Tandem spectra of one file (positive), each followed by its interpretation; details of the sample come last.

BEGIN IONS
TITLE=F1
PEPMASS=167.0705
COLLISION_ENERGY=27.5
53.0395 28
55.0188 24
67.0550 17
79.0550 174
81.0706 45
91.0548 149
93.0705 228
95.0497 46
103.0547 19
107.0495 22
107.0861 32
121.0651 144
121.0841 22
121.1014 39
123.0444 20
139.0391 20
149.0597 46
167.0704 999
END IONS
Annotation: C9H11O3+; most likely C9H10O3 as [M+H]+. No structure assigned.
Peak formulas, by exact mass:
  53.0395 C4H5+
  55.0188 C3H3O+
  67.0550 C5H7+
  79.0550 C6H7+ loss of C3H4O3
  81.0706 C6H9+ loss of C3H2O3
  91.0548 C7H7+ loss of C2H4O3
  93.0705 C7H9+ loss of C2H2O3
  95.0497 C6H7O+ loss of C3H4O2
  103.0547 C8H7+ loss of CH2O2 + H2O
  107.0495 C7H7O+ loss of C2H4O2
  121.0651 C8H9O+ loss of CH2O2
  123.0444 C7H7O2+ loss of C2H4O
  139.0391 C7H7O3+ loss of C2H4
  149.0597 C9H9O2+ loss of H2O
  167.0704 C9H11O3+ precursor

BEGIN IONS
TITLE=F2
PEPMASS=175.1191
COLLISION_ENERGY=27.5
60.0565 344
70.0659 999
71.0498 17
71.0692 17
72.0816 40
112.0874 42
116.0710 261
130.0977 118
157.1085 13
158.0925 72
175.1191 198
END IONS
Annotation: Tentatively Arginine, NC(N)=NCCCC(N)C(=O)O (C6H14N4O2, [M+H]+). Class: Carboxylic acids and derivatives.
Peak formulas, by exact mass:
  70.0659 C4H8N+
  72.0816 C4H10N+
  112.0874 C5H10N3+ loss of CH5NO2
  116.0710 C5H10NO2+ loss of CH5N3
  130.0977 C5H12N3O+ loss of CH3NO
  158.0925 C6H12N3O2+ loss of NH3
  175.1191 C6H15N4O2+ precursor
Candidates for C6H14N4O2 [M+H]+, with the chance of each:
  Arginine, NC(N)=NCCCC(N)C(=O)O, p=69%
  something else, p=31%

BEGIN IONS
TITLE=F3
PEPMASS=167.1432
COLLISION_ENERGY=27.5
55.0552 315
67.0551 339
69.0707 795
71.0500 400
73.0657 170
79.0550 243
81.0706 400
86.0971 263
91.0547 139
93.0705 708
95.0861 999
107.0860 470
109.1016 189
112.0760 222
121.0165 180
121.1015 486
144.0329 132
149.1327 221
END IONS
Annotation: Mass differences fit H2O to 149.1327, C2H6O to 121.1015. Small ions: 149.1327 C11H17+, 121.1015 C9H13+, 109.1016 C8H13+, 107.0860 C8H11+, 95.0861 C7H11+, 93.0705 C7H9+.

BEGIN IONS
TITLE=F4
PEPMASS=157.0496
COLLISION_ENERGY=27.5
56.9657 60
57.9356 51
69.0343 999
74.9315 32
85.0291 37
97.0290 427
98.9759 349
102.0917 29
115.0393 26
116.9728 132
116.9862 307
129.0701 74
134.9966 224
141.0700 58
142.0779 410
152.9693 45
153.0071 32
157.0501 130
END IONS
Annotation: C7H9O4+; most likely C7H8O4 as [M+H]+. No structure assigned.
Peak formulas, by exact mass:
  69.0343 C4H5O+ loss of C3H4O3
  97.0290 C5H5O2+ loss of C2H4O2
  157.0501 C7H9O4+ precursor
Candidates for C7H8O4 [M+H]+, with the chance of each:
  (5-oxo-2H-pyran-2-yl) acetate, CC(=O)OC1C=CC(=O)CO1, p=19%
  [(6S)-5-oxo-2H-pyran-6-yl] acetate, CC(=O)OC1OCC=CC1=O, p=7%
  (4-formyl-2,3-dihydrofuran-2-yl) acetate, CC(=O)OC1CC(C=O)=CO1, p=7%
  something else, p=67%

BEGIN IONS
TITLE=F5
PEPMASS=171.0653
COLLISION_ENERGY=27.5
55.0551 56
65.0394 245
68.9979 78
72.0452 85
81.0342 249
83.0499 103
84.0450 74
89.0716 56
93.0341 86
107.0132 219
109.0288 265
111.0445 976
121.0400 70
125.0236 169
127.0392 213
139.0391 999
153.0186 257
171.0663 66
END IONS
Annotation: C8H11O4+; most likely C8H10O4 as [M+H]+. No structure assigned.
Peak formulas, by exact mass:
  55.0551 C4H7+
  65.0394 C5H5+
  68.9979 C3HO2+
  81.0342 C5H5O+ loss of C3H6O3
  83.0499 C5H7O+ loss of C3H4O3
  93.0341 C6H5O+ loss of C2H6O3
  109.0288 C6H5O2+ loss of C2H6O2
  111.0445 C6H7O2+ loss of C2H4O2
  125.0236 C6H5O3+ loss of C2H6O
  127.0392 C6H7O3+ loss of C2H4O
  139.0391 C7H7O3+ loss of CH4O
  171.0663 C8H11O4+ precursor

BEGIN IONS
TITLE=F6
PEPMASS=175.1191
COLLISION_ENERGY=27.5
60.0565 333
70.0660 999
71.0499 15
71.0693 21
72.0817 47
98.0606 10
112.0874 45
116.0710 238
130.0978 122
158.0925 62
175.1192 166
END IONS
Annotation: Tentatively Arginine, NC(N)=NCCCC(N)C(=O)O (C6H14N4O2, [M+H]+). Class: Carboxylic acids and derivatives.
Peak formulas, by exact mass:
  70.0660 C4H8N+
  72.0817 C4H10N+
  112.0874 C5H10N3+ loss of CH5NO2
  116.0710 C5H10NO2+ loss of CH5N3
  130.0978 C5H12N3O+ loss of CH3NO
  158.0925 C6H12N3O2+ loss of NH3
  175.1192 C6H15N4O2+ precursor
Candidates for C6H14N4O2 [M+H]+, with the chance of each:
  Arginine, NC(N)=NCCCC(N)C(=O)O, p=69%
  something else, p=31%

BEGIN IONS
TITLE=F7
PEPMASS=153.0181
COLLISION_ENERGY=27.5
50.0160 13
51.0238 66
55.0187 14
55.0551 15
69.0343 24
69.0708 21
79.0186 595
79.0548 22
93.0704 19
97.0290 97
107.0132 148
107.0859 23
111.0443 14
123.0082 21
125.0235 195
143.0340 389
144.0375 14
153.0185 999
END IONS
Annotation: [M+H-H2O]+ of C7H6O5, probably Gallic acid, O=C(O)c1cc(O)c(O)c(O)c1. Class: Benzene and substituted derivatives.
Peak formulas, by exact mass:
  51.0238 C4H3+
  69.0343 C4H5O+ loss of C3O3
  79.0186 C5H3O+ loss of C2H2O3
  97.0290 C5H5O2+ loss of C2O2
  125.0235 C6H5O3+ loss of CO
  153.0185 C7H5O4+ precursor
Candidates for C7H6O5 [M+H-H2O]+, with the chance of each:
  Gallic acid, O=C(O)c1cc(O)c(O)c(O)c1, p=78%
  something else, p=22%

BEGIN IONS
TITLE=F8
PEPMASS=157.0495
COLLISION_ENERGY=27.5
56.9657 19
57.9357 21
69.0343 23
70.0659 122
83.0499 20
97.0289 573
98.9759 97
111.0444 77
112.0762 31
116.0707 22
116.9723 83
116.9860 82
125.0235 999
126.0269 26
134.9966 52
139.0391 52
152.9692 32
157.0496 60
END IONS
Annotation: Mass differences fit CH4O to 125.0235, C2H4O2 to 97.0289. Small ions: 139.0391 C7H7O3+, 125.0235 C6H5O3+, 111.0444 C6H7O2+, 97.0289 C5H5O2+.

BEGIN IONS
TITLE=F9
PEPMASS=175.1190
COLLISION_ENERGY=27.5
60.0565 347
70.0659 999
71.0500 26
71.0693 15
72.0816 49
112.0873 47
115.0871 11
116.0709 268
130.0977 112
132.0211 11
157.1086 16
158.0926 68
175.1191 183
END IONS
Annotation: Tentatively Arginine, NC(N)=NCCCC(N)C(=O)O (C6H14N4O2, [M+H]+). Class: Carboxylic acids and derivatives.
Peak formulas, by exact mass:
  70.0659 C4H8N+
  72.0816 C4H10N+
  112.0873 C5H10N3+ loss of CH5NO2
  116.0709 C5H10NO2+ loss of CH5N3
  130.0977 C5H12N3O+ loss of CH3NO
  158.0926 C6H12N3O2+ loss of NH3
  175.1191 C6H15N4O2+ precursor
Candidates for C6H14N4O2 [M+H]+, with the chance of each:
  Arginine, NC(N)=NCCCC(N)C(=O)O, p=69%
  something else, p=31%

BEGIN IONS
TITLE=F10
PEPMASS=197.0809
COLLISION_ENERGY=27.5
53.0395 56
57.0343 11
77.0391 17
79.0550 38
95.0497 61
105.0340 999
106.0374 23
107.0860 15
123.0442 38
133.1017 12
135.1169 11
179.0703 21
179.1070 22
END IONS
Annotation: [M+H]+ of C10H12O4, probably 2,3-dihydroxypropyl benzoate, O=C(OCC(O)CO)c1ccccc1. Class: Benzene and substituted derivatives.
Peak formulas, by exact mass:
  53.0395 C4H5+
  95.0497 C6H7O+
  105.0340 C7H5O+ benzoyl
Candidates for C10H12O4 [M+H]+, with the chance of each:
  2,3-dihydroxypropyl benzoate, O=C(OCC(O)CO)c1ccccc1, p=71%
  something else, p=29%

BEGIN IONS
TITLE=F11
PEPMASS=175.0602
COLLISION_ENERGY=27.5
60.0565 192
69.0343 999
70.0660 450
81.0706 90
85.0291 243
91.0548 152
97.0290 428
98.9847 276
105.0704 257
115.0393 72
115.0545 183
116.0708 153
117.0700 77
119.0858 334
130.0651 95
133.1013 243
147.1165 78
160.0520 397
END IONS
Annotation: Small ions: 115.0393 C5H7O3+, 105.0704 C8H9+, 97.0290 C5H5O2+.

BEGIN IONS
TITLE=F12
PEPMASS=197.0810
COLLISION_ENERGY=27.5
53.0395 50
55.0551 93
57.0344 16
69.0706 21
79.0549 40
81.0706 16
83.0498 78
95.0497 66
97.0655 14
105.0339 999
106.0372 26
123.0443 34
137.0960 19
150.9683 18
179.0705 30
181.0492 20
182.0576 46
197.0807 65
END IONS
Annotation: Tentatively 2,3-dihydroxypropyl benzoate, O=C(OCC(O)CO)c1ccccc1 (C10H12O4, [M+H]+). Class: Benzene and substituted derivatives.
Peak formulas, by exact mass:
  53.0395 C4H5+
  55.0551 C4H7+
  79.0549 C6H7+
  83.0498 C5H7O+
  95.0497 C6H7O+
  105.0339 C7H5O+ loss of C3H8O3
  197.0807 C10H13O4+ precursor
Candidates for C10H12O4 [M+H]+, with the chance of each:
  2,3-dihydroxypropyl benzoate, O=C(OCC(O)CO)c1ccccc1, p=69%
  something else, p=31%

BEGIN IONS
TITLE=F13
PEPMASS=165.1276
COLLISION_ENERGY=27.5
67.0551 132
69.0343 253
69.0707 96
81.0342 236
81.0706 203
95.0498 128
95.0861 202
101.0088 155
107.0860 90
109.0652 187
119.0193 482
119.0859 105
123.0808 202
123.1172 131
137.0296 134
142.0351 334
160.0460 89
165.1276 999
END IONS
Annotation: Composition C11H17O+; not identified further.
Peak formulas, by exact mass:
  67.0551 C5H7+ loss of C6H10O
  69.0343 C4H5O+ loss of C7H12
  69.0707 C5H9+ loss of C6H8O
  81.0342 C5H5O+ loss of C6H12
  81.0706 C6H9+ loss of C5H8O
  95.0498 C6H7O+ loss of C5H10
  95.0861 C7H11+ loss of C4H6O
  107.0860 C8H11+ loss of C3H6O
  109.0652 C7H9O+ loss of C4H8
  119.0859 C9H11+ loss of C2H6O
  123.0808 C8H11O+ loss of C3H6
  123.1172 C9H15+ loss of C2H2O
  165.1276 C11H17O+ precursor

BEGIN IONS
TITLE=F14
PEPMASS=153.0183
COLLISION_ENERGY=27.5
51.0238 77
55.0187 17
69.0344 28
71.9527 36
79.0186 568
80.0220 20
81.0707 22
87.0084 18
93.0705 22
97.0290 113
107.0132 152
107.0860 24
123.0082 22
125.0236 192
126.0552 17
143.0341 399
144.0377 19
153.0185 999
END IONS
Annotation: [M+H-H2O]+ of C7H6O5, probably Gallic acid, O=C(O)c1cc(O)c(O)c(O)c1. Class: Benzene and substituted derivatives.
Peak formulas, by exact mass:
  51.0238 C4H3+
  69.0344 C4H5O+ loss of C3O3
  79.0186 C5H3O+ loss of C2H2O3
  97.0290 C5H5O2+ loss of C2O2
  125.0236 C6H5O3+ loss of CO
  153.0185 C7H5O4+ precursor
Candidates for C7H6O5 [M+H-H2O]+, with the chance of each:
  Gallic acid, O=C(O)c1cc(O)c(O)c(O)c1, p=78%
  something else, p=22%

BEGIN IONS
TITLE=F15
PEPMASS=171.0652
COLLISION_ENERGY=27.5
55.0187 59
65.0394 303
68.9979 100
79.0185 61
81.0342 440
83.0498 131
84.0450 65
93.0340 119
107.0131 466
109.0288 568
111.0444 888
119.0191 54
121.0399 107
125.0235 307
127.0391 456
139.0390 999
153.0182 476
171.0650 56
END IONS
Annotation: Best ion formula, uncertain: C8H11O4+. This spectrum alone may not be enough to confirm it.
Peak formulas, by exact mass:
  55.0187 C3H3O+
  65.0394 C5H5+
  68.9979 C3HO2+
  79.0185 C5H3O+ loss of C3H8O3
  81.0342 C5H5O+ loss of C3H6O3
  83.0498 C5H7O+ loss of C3H4O3
  93.0340 C6H5O+ loss of C2H6O3
  109.0288 C6H5O2+ loss of C2H6O2
  111.0444 C6H7O2+ loss of C2H4O2
  125.0235 C6H5O3+ loss of C2H6O
  127.0391 C6H7O3+ loss of C2H4O
  139.0390 C7H7O3+ loss of CH4O
  171.0650 C8H11O4+ precursor

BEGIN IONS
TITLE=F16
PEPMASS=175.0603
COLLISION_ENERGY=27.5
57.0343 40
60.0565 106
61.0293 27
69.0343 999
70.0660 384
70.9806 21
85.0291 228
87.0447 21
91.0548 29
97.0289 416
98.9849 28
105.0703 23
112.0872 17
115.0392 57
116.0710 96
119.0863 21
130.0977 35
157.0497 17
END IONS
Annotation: Small ions: 115.0392 C5H7O3+, 97.0289 C5H5O2+.

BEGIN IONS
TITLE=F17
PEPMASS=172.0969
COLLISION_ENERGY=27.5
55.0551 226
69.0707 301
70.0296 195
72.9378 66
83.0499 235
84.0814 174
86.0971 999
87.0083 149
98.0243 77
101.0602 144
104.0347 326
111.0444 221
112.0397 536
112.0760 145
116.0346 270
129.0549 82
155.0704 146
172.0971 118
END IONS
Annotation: C8H14NO3+; most likely C8H13NO3 as [M+H]+. No structure assigned.
Peak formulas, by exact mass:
  55.0551 C4H7+
  69.0707 C5H9+
  70.0296 C3H4NO+
  83.0499 C5H7O+ loss of C3H7NO2
  84.0814 C5H10N+ loss of C3H4O3
  86.0971 C5H12N+ loss of C3H2O3
  87.0083 C3H3O3+ loss of C5H11N
  98.0243 C4H4NO2+ loss of C4H10O
  101.0602 C5H9O2+ loss of C3H5NO
  104.0347 C3H6NO3+ loss of C5H8
  111.0444 C6H7O2+ loss of C2H7NO
  112.0397 C5H6NO2+ loss of C3H8O
  112.0760 C6H10NO+ loss of C2H4O2
  116.0346 C4H6NO3+ loss of C4H8
  129.0549 C6H9O3+ loss of C2H5N
  155.0704 C8H11O3+ loss of NH3
  172.0971 C8H14NO3+ precursor

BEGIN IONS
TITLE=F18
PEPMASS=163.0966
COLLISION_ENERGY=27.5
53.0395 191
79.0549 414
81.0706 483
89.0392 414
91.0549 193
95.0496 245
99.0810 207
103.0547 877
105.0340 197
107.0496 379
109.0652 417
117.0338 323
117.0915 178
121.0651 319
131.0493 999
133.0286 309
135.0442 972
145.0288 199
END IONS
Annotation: C7H15O4+; most likely C7H14O4 as [M+H]+. No structure assigned.

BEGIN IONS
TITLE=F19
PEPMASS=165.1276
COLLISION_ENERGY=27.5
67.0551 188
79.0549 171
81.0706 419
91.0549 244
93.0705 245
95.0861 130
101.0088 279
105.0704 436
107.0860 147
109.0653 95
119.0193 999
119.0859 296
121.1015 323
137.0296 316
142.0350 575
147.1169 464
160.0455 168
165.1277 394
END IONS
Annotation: Composition C11H17O+; not identified further.
Peak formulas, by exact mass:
  67.0551 C5H7+ loss of C6H10O
  79.0549 C6H7+ loss of C5H10O
  81.0706 C6H9+ loss of C5H8O
  91.0549 C7H7+ loss of C4H10O
  93.0705 C7H9+ loss of C4H8O
  95.0861 C7H11+ loss of C4H6O
  105.0704 C8H9+ loss of C3H8O
  107.0860 C8H11+ loss of C3H6O
  109.0653 C7H9O+ loss of C4H8
  119.0859 C9H11+ loss of C2H6O
  121.1015 C9H13+ loss of C2H4O
  147.1169 C11H15+ loss of H2O
  165.1277 C11H17O+ precursor
Candidates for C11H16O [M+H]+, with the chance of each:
  undeca-2,5,8-trienal, CCC=CCC=CCC=CC=O, p=17%
  something else, p=83%

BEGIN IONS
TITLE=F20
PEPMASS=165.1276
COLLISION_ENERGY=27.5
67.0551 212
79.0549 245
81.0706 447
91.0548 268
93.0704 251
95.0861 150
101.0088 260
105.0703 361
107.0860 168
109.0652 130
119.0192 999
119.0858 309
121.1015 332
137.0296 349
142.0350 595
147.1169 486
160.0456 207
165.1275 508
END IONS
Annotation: Composition C11H17O+; not identified further.
Peak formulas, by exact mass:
  67.0551 C5H7+ loss of C6H10O
  79.0549 C6H7+ loss of C5H10O
  81.0706 C6H9+ loss of C5H8O
  91.0548 C7H7+ loss of C4H10O
  93.0704 C7H9+ loss of C4H8O
  95.0861 C7H11+ loss of C4H6O
  105.0703 C8H9+ loss of C3H8O
  107.0860 C8H11+ loss of C3H6O
  109.0652 C7H9O+ loss of C4H8
  119.0858 C9H11+ loss of C2H6O
  121.1015 C9H13+ loss of C2H4O
  147.1169 C11H15+ loss of H2O
  165.1275 C11H17O+ precursor
Candidates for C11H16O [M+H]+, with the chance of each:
  undeca-2,5,8-trienal, CCC=CCC=CCC=CC=O, p=17%
  something else, p=83%

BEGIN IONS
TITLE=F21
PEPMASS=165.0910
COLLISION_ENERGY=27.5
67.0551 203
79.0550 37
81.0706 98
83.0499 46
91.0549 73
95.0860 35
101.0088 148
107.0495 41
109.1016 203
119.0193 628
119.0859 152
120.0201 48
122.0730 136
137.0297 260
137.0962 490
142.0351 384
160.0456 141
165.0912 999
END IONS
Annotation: Composition C10H13O2+; not identified further.

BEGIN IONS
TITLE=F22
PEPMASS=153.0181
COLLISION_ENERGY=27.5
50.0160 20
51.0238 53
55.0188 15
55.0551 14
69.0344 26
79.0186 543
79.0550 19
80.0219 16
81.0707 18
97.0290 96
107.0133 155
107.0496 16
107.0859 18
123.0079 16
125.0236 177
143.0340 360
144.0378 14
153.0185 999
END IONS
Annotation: [M+H-H2O]+ of C7H6O5, probably Gallic acid, O=C(O)c1cc(O)c(O)c(O)c1. Class: Benzene and substituted derivatives.
Peak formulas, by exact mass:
  51.0238 C4H3+
  69.0344 C4H5O+ loss of C3O3
  79.0186 C5H3O+ loss of C2H2O3
  97.0290 C5H5O2+ loss of C2O2
  125.0236 C6H5O3+ loss of CO
  153.0185 C7H5O4+ precursor
Candidates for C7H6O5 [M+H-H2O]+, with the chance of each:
  Gallic acid, O=C(O)c1cc(O)c(O)c(O)c1, p=78%
  something else, p=22%

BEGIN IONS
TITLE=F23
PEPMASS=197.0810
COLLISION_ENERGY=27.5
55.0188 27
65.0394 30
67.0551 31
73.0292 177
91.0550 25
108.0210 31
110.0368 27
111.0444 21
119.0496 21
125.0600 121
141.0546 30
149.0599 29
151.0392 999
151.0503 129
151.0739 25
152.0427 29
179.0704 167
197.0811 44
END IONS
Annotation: Tentatively beta-Hydroxypropiovanillone, COc1cc(C(=O)CCO)ccc1O (C10H12O4, [M+H]+).
Peak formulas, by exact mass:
  73.0292 C3H5O2+
  125.0600 C7H9O2+ loss of C3H4O2
  151.0392 C8H7O3+ loss of C2H6O
  179.0704 C10H11O3+ loss of H2O
  197.0811 C10H13O4+ precursor
Candidates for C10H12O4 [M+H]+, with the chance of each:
  beta-Hydroxypropiovanillone, COc1cc(C(=O)CCO)ccc1O, p=64%
  Ethyl vanillate, CCOC(=O)c1ccc(O)c(OC)c1, p=4%
  something else, p=32%

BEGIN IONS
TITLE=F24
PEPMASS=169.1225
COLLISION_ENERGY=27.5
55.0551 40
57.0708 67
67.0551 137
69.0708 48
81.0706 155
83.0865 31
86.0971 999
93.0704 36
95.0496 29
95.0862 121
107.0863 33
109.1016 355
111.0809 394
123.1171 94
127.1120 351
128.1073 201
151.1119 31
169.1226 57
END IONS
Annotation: Mass differences fit C2H2O to 127.1120, C2H4O2 to 109.1016. Small ions: 128.1073 C7H14NO+, 127.1120 C8H15O+, 123.1171 C9H15+, 111.0809 C7H11O+, 109.1016 C8H13+.

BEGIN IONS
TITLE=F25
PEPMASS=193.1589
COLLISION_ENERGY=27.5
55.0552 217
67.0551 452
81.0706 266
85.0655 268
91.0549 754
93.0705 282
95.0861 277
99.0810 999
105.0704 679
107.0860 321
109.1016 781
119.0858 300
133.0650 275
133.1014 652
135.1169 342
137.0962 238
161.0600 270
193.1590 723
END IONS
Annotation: C13H21O+; most likely C13H20O as [M+H]+. No structure assigned.
Peak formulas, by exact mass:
  55.0552 C4H7+
  67.0551 C5H7+
  81.0706 C6H9+
  85.0655 C5H9O+
  91.0549 C7H7+
  93.0705 C7H9+
  95.0861 C7H11+ loss of C6H10O
  99.0810 C6H11O+ loss of C7H10
  105.0704 C8H9+ loss of C5H12O
  107.0860 C8H11+ loss of C5H10O
  109.1016 C8H13+ loss of C5H8O
  119.0858 C9H11+ loss of C4H10O
  133.1014 C10H13+ loss of C3H8O
  135.1169 C10H15+ loss of C3H6O
  137.0962 C9H13O+ loss of C4H8
  193.1590 C13H21O+ precursor
Candidates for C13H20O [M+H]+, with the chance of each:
  Ionone, CC(=O)C=CC1C(C)=CCCC1(C)C, p=13%
  pseudoionone, CC(=O)C=CC=C(C)CCC=C(C)C, p=13%
  Edulan II, CC1CC=C2C(C)(C)CC=CC2(C)O1, p=3%
  something else, p=71%

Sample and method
Source given for the study: Persicaria chinensis
Instrument: Q Exactive
Title: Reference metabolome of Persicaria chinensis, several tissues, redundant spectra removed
